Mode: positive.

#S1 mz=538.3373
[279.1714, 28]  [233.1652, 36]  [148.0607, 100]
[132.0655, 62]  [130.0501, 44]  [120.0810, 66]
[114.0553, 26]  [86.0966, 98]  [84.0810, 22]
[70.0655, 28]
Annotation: Likely formula C29H47NO8 ([M+H]+, ion C29H48NO8+). Class: Steroids and steroid derivatives. A better scan would help confirm this. Confidence 0.82. RT = 205 s.
Peak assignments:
- 148.0607 = C5H10NO4+
- 132.0655 = C5H10NO3+
- 130.0501 = C5H8NO3+
- 114.0553 = C5H8NO2+
- 86.0966 = C5H12N+
- 84.0810 = C5H10N+
- 70.0655 = C4H8N+

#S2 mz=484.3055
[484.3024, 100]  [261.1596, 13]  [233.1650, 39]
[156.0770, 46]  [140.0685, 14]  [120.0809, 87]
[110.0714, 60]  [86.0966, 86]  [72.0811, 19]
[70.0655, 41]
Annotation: Low-mass fragments fit 156.0770 C6H10N3O2+, 110.0714 C5H8N3+, 86.0966 C5H12N+, 72.0811 C4H10N+, 70.0655 C4H8N+. Often a marker: 110.0714 (histidine immonium), 86.0966 (leucine or isoleucine immonium), 70.0655 (proline immonium); isomers are possible. No formula scored well. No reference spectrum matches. RT = 185 s

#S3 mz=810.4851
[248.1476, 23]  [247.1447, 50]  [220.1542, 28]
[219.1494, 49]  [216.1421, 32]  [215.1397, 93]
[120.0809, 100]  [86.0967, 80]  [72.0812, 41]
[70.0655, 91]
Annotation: Low-mass fragments fit 86.0967 C5H12N+, 72.0812 C4H10N+, 70.0655 C4H8N+. Often a marker: 86.0967 (leucine or isoleucine immonium), 70.0655 (proline immonium); isomers are possible. No formula scored well. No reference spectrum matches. RT = 200 s

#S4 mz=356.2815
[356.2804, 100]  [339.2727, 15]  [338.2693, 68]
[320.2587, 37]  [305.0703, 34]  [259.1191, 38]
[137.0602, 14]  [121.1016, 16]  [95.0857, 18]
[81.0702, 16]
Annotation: Low-mass fragments fit 121.1016 C9H13+, 95.0857 C7H11+, 81.0702 C6H9+. No formula scored well. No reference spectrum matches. RT = 213 s

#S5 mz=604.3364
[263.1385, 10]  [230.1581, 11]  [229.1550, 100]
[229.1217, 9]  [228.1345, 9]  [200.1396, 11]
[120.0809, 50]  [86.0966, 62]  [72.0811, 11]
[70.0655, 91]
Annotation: Low-mass fragments fit 86.0966 C5H12N+, 72.0811 C4H10N+, 70.0655 C4H8N+. Often a marker: 86.0966 (leucine or isoleucine immonium), 70.0655 (proline immonium); isomers are possible. No formula scored well. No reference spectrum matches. RT = 185 s

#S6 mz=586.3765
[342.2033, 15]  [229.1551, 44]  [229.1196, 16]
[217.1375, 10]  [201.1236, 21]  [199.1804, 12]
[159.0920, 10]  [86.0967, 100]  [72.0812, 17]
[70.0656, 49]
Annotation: Low-mass fragments fit 159.0920 C10H11N2+, 86.0967 C5H12N+, 72.0812 C4H10N+, 70.0656 C4H8N+. Often a marker: 86.0967 (leucine or isoleucine immonium), 70.0656 (proline immonium); isomers are possible. No formula scored well. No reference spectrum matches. RT = 190 s

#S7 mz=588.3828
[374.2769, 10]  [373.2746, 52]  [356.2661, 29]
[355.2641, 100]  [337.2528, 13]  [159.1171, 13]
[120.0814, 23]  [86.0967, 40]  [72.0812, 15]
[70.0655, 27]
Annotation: Low-mass fragments fit 159.1171 C12H15+, 86.0967 C5H12N+, 72.0812 C4H10N+, 70.0655 C4H8N+. Often a marker: 86.0967 (leucine or isoleucine immonium), 70.0655 (proline immonium); isomers are possible. No formula scored well. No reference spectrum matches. RT = 209 s

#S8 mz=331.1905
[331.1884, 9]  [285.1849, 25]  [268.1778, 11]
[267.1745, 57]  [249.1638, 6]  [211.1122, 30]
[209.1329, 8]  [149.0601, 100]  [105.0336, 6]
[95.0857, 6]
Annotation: Tentatively 15-Hydroxy-7-oxodehydroabietic acid, CC(C)(O)c1ccc2c(c1)C(=O)CC1C(C)(C(=O)O)CCCC21C or a related isomer (C20H26O4, [M+H]+). Class: Prenol lipids. Confidence 0.62. RT = 196 s.
Peak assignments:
- 331.1884 = C20H27O4+ precursor
- 285.1849 = C19H25O2+ (CH2O2 lost)
- 267.1745 = C19H23O+ (CH2O2 + H2O lost)
- 249.1638 = C19H21+ (CH6O4 lost)
- 211.1122 = C15H15O+ (C5H12O3 lost)
- 209.1329 = C16H17+ (C4H10O4 lost)
- 149.0601 = C9H9O2+ (C11H18O2 lost)
- 105.0336 = C7H5O+
- 95.0857 = C7H11+
Candidates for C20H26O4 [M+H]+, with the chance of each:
- 15-Hydroxy-7-oxodehydroabietic acid, CC(C)(O)c1ccc2c(c1)C(=O)CC1C(C)(C(=O)O)CCCC21C: 0.23
- C=C(CO)c1ccc2c(c1)C(O)CC1C(C)(C(=O)O)CCCC21C: 0.12
- not listed: 0.65

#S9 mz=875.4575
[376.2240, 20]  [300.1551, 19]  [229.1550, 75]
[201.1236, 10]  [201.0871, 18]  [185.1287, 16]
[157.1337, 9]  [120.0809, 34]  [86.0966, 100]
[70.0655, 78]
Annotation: Low-mass fragments fit 157.1337 C8H17N2O+, 86.0966 C5H12N+, 70.0655 C4H8N+. Often a marker: 86.0966 (leucine or isoleucine immonium), 70.0655 (proline immonium); isomers are possible. No formula scored well. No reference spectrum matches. RT = 186 s

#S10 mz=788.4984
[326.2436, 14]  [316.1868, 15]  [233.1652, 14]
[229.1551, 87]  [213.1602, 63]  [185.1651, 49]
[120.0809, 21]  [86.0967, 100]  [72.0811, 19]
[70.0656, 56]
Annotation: Low-mass fragments fit 86.0967 C5H12N+, 72.0811 C4H10N+, 70.0656 C4H8N+. Often a marker: 86.0967 (leucine or isoleucine immonium), 70.0656 (proline immonium); isomers are possible. No formula scored well. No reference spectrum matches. RT = 200 s

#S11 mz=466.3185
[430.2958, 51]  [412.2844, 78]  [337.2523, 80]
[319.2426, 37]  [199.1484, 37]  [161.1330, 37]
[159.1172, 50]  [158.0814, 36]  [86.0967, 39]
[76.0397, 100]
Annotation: [M+H]+ of C26H43NO6; best candidate, uncertain: glycohyocholic acid, CC(CCC(=O)NCC(=O)O)C1CCC2C3C(O)C(O)C4CC(O)CCC4(C)C3CCC12C. Confidence 0.65. RT = 207 s.
Peak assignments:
- 430.2958 = C26H40NO4+ (2 H2O lost)
- 412.2844 = C26H38NO3+ (3 H2O lost)
- 337.2523 = C24H33O+ (C2H11NO5 lost)
- 319.2426 = C24H31+ (C2H13NO6 lost)
- 199.1484 = C15H19+
- 161.1330 = C12H17+
- 159.1172 = C12H15+
- 158.0814 = C7H12NO3+
- 86.0967 = C5H12N+
- 76.0397 = C2H6NO2+
Candidates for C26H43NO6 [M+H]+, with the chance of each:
- glycohyocholic acid, CC(CCC(=O)NCC(=O)O)C1CCC2C3C(O)C(O)C4CC(O)CCC4(C)C3CCC12C: 0.65
- not listed: 0.35

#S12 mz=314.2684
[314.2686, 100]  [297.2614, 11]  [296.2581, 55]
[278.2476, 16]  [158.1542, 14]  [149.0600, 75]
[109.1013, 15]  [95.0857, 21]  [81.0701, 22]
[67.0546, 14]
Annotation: Composition C18H36NO3+; not identified further. Confidence 1.00. RT = 212 s.
Peak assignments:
- 314.2686 = C18H36NO3+ precursor
- 296.2581 = C18H34NO2+ (H2O lost)
- 278.2476 = C18H32NO+ (2 H2O lost)
- 158.1542 = C9H20NO+ (C9H16O2 lost)
- 109.1013 = C8H13+
- 95.0857 = C7H11+
- 81.0701 = C6H9+
- 67.0546 = C5H7+

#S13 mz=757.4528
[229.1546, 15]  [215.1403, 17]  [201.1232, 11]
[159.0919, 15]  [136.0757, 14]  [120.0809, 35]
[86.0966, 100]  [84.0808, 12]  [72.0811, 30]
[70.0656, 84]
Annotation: Low-mass fragments fit 159.0919 C10H11N2+, 86.0966 C5H12N+, 84.0808 C5H10N+, 72.0811 C4H10N+, 70.0656 C4H8N+. Often a marker: 86.0966 (leucine or isoleucine immonium), 70.0656 (proline immonium); isomers are possible. No formula scored well. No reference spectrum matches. RT = 187 s

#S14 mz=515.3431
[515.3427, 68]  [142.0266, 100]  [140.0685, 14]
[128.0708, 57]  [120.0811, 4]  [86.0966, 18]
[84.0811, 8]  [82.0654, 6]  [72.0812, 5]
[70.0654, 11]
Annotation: Low-mass fragments fit 128.0708 C6H10NO2+, 86.0966 C5H12N+, 84.0811 C5H10N+, 82.0654 C5H8N+, 72.0812 C4H10N+, 70.0654 C4H8N+. Often a marker: 86.0966 (leucine or isoleucine immonium); isomers are possible. No formula scored well. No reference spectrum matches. RT = 210 s

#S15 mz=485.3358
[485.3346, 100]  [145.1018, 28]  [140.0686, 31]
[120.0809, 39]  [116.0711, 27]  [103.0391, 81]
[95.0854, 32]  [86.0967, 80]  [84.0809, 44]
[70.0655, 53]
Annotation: Low-mass fragments fit 145.1018 C11H13+, 116.0711 C5H10NO2+, 103.0391 C4H7O3+, 95.0854 C7H11+, 86.0967 C5H12N+, 84.0809 C5H10N+, 70.0655 C4H8N+. Often a marker: 86.0967 (leucine or isoleucine immonium), 84.0809 (lysine or pipecolate immonium), 70.0655 (proline immonium); isomers are possible. Ranked ion formulas (unconfirmed): C29H45N2O4+, score 0.15. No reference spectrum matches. RT = 212 s

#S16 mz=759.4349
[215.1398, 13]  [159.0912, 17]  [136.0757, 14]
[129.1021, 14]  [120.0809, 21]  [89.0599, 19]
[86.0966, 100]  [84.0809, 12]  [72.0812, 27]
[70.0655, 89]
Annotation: Low-mass fragments fit 159.0912 C10H11N2+, 89.0599 C4H9O2+, 86.0966 C5H12N+, 84.0809 C5H10N+, 72.0812 C4H10N+, 70.0655 C4H8N+. Often a marker: 159.0912 (tryptophan immonium), 89.0599 (polyethylene glycol unit), 86.0966 (leucine or isoleucine immonium); isomers are possible. No formula scored well. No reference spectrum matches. RT = 187 s

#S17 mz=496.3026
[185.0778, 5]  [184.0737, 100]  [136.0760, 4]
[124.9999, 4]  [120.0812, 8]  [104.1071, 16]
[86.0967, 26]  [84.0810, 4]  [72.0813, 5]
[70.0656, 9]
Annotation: Likely formula C23H46NO8P ([M+H]+, ion C23H47NO8P+). Class: Glycerophospholipids. Confidence 0.92. RT = 194 s.
Peak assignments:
- 184.0737 = C5H15NO4P+
- 104.1071 = C5H14NO+
- 86.0967 = C5H12N+
- 72.0813 = C4H10N+
- 70.0656 = C4H8N+

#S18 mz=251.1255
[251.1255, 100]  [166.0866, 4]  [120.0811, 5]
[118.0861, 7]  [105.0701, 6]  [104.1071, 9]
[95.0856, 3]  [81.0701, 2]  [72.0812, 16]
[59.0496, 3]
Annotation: Low-mass fragments fit 118.0861 C5H12NO2+, 104.1071 C5H14NO+, 95.0856 C7H11+, 81.0701 C6H9+, 72.0812 C4H10N+, 59.0496 C3H7O+. Often a marker: 104.1071 (choline); isomers are possible. No formula scored well. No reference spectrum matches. RT = 208 s

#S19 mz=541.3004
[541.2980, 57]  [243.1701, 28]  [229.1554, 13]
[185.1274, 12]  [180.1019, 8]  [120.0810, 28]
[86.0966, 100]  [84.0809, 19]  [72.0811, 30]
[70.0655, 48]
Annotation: Low-mass fragments fit 86.0966 C5H12N+, 84.0809 C5H10N+, 72.0811 C4H10N+, 70.0655 C4H8N+. Often a marker: 86.0966 (leucine or isoleucine immonium), 84.0809 (lysine or pipecolate immonium), 70.0655 (proline immonium); isomers are possible. No formula scored well. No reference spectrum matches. RT = 207 s

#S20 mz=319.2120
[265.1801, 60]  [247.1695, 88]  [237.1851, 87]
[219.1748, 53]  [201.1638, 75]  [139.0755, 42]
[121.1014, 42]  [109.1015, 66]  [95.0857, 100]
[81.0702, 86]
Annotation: Neutral losses: 3 H2O to 265.1801. Low-mass fragments fit 109.1015 C8H13+, 95.0857 C7H11+, 81.0702 C6H9+. No formula scored well. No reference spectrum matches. RT = 191 s

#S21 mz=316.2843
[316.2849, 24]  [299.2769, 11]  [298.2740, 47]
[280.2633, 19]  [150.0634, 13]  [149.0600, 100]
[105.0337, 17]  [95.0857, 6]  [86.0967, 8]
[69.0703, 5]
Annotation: Likely formula C18H37NO3 ([M+H]+, ion C18H38NO3+). RT = 209 s

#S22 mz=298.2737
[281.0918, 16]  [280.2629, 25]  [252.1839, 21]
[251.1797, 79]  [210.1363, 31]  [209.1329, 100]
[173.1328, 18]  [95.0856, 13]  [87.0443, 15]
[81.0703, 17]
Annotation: Ion formula probably C18H36NO2+. Much of the strong signal is not assigned to this ion. RT = 211 s

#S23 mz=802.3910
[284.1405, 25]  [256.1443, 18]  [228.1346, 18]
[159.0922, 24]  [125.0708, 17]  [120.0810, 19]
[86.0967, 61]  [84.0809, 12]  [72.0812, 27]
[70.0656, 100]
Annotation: Likely formula C40H51N9O9 ([M+H]+, ion C40H52N9O9+). Confidence 0.88. RT = 192 s.
Peak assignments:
- 284.1405 = C16H18N3O2+
- 256.1443 = C15H18N3O+
- 228.1346 = C10H18N3O3+
- 159.0922 = C10H11N2+
- 125.0708 = C6H9N2O+
- 86.0967 = C5H12N+
- 84.0809 = C5H10N+
- 72.0812 = C4H10N+
- 70.0656 = C4H8N+
Candidates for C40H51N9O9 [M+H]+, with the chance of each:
- CC(C)C(NC(=O)C(CCC(N)=O)NC(=O)C(Cc1c[nH]c2ccccc12)NC(=O)C1CCCN1C(=O)C(Cc1c[nH]c2ccccc12)NC(=O)C(N)CO)C(=O)O (in silico): 0.12
- not listed: 0.88

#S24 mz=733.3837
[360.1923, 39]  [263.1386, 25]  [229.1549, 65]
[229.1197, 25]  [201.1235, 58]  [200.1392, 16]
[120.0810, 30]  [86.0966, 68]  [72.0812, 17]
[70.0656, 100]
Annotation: Low-mass fragments fit 86.0966 C5H12N+, 72.0812 C4H10N+, 70.0656 C4H8N+. Often a marker: 86.0966 (leucine or isoleucine immonium), 70.0656 (proline immonium); isomers are possible. No formula scored well. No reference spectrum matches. RT = 194 s

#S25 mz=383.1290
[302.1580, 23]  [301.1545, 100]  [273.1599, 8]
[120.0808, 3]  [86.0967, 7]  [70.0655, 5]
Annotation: Low-mass fragments fit 86.0967 C5H12N+. No formula scored well. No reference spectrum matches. RT = 192 s

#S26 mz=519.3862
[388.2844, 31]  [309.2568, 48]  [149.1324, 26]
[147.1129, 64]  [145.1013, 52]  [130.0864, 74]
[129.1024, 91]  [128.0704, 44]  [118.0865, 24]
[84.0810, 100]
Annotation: Low-mass fragments fit 149.1324 C11H17+, 147.1129 C6H15N2O2+, 145.1013 C11H13+, 130.0864 C6H12NO2+, 118.0865 C5H12NO2+, 84.0810 C5H10N+. Often a marker: 84.0810 (lysine or pipecolate immonium); isomers are possible. No formula scored well. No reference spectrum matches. RT = 215 s

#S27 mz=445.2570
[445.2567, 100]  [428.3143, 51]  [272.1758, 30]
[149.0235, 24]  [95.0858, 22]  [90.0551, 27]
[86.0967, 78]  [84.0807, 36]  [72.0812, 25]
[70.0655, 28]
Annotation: Low-mass fragments fit 95.0858 C7H11+, 90.0551 C3H8NO2+, 86.0967 C5H12N+, 84.0807 C5H10N+, 72.0812 C4H10N+, 70.0655 C4H8N+. Often a marker: 86.0967 (leucine or isoleucine immonium), 84.0807 (lysine or pipecolate immonium), 70.0655 (proline immonium); isomers are possible. No formula scored well. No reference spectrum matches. RT = 213 s

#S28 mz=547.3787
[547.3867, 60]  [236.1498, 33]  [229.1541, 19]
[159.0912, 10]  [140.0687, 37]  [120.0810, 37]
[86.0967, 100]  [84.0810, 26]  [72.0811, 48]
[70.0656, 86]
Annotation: Low-mass fragments fit 159.0912 C10H11N2+, 86.0967 C5H12N+, 84.0810 C5H10N+, 72.0811 C4H10N+, 70.0656 C4H8N+. Often a marker: 86.0967 (leucine or isoleucine immonium), 84.0810 (lysine or pipecolate immonium), 70.0656 (proline immonium); isomers are possible. No formula scored well. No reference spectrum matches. RT = 203 s

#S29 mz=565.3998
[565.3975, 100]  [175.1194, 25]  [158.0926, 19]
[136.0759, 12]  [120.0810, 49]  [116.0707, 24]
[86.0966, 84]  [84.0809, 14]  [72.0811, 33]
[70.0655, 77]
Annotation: Low-mass fragments fit 158.0926 C6H12N3O2+, 136.0759 C8H10NO+, 116.0707 C5H10NO2+, 86.0966 C5H12N+, 84.0809 C5H10N+, 72.0811 C4H10N+, 70.0655 C4H8N+. Often a marker: 86.0966 (leucine or isoleucine immonium), 84.0809 (lysine or pipecolate immonium), 70.0655 (proline immonium); isomers are possible. Ranked ion formulas (unconfirmed): C27H57N4O6S+, score 0.10. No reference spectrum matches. RT = 184 s

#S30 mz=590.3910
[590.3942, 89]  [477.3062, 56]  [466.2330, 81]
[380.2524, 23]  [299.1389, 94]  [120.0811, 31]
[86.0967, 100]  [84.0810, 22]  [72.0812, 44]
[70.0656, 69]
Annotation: Low-mass fragments fit 86.0967 C5H12N+, 84.0810 C5H10N+, 72.0812 C4H10N+, 70.0656 C4H8N+. Often a marker: 86.0967 (leucine or isoleucine immonium), 84.0810 (lysine or pipecolate immonium), 70.0656 (proline immonium); isomers are possible. No formula scored well. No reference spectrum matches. RT = 202 s

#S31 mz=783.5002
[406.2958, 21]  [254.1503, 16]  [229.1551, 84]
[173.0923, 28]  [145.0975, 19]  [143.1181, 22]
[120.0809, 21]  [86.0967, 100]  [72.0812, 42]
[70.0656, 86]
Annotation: Low-mass fragments fit 173.0923 C7H13N2O3+, 145.0975 C6H13N2O2+, 143.1181 C7H15N2O+, 86.0967 C5H12N+, 72.0812 C4H10N+, 70.0656 C4H8N+. Often a marker: 86.0967 (leucine or isoleucine immonium), 70.0656 (proline immonium); isomers are possible. No formula scored well. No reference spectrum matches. RT = 194 s

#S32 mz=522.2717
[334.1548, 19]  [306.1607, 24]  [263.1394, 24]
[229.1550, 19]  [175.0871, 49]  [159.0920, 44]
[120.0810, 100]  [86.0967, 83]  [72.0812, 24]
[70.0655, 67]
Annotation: Likely formula C28H35N5O5 ([M+H]+, ion C28H36N5O5+). Confidence 0.71. RT = 191 s.
Peak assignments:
- 334.1548 = C20H20N3O2+ (C8H16N2O3 lost)
- 306.1607 = C19H20N3O+
- 263.1394 = C14H19N2O3+
- 229.1550 = C11H21N2O3+
- 175.0871 = C10H11N2O+
- 159.0920 = C10H11N2+
- 86.0967 = C5H12N+
- 72.0812 = C4H10N+
- 70.0655 = C4H8N+

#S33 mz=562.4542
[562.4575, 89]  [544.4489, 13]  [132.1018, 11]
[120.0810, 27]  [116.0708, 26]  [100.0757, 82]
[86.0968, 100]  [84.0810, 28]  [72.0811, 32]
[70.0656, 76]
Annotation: Low-mass fragments fit 116.0708 C5H10NO2+, 100.0757 C5H10NO+, 86.0968 C5H12N+, 84.0810 C5H10N+, 72.0811 C4H10N+, 70.0656 C4H8N+. Often a marker: 86.0968 (leucine or isoleucine immonium), 84.0810 (lysine or pipecolate immonium), 70.0656 (proline immonium); isomers are possible. No formula scored well. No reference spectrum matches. RT = 210 s

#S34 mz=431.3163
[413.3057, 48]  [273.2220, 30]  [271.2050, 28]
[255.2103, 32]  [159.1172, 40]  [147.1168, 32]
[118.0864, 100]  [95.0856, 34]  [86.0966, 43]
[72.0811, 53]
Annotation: Neutral losses: H2O to 413.3057. Low-mass fragments fit 159.1172 C12H15+, 147.1168 C11H15+, 118.0864 C5H12NO2+, 95.0856 C7H11+, 86.0966 C5H12N+, 72.0811 C4H10N+. Often a marker: 86.0966 (leucine or isoleucine immonium); isomers are possible. No formula scored well. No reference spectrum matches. RT = 212 s

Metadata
Organism: Mus musculus
Mass spectrometer: QExactive
Material: feces
Time: 1 week
Strain: DBA/2J
Study: Mouse Paroxetine administration
Keywords: fecal metabolome, paroxetine, mouse
Repository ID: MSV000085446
